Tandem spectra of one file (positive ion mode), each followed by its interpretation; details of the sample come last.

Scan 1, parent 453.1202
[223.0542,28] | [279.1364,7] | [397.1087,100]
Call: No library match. Candidate ion formulas, none certain: C22H21N4O5S+, score 0.21. RT = 37.4 min

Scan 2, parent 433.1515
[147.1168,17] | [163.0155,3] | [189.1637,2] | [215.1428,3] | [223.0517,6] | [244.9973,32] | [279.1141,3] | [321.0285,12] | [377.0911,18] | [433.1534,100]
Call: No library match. Candidate ion formulas, none certain: C19H31O7P2+, score 0.24. Neutral losses: C4H8 to 377.0911. Low-mass fragments fit 147.1168 C11H15+. RT = 37.7 min

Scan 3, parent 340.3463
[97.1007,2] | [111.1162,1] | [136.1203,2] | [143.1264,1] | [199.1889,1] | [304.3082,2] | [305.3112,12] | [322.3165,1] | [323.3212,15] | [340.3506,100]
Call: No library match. No confident formula. Neutral losses: NH3 to 323.3212, H2O + NH3 to 305.3112. Low-mass fragments fit 111.1162 C8H15+, 97.1007 C7H13+. RT = 38.0 min

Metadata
Sample origin: Homo sapiens
Acquired on: LTQ Orbitrap Velos
Preparation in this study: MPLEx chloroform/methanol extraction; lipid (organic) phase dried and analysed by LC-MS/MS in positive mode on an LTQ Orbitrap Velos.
This injection: time: 7 hours; method: lipidomics, positive mode; treatment: icMERS-CoV infection; material: Calu-3 2B4 cells
Study: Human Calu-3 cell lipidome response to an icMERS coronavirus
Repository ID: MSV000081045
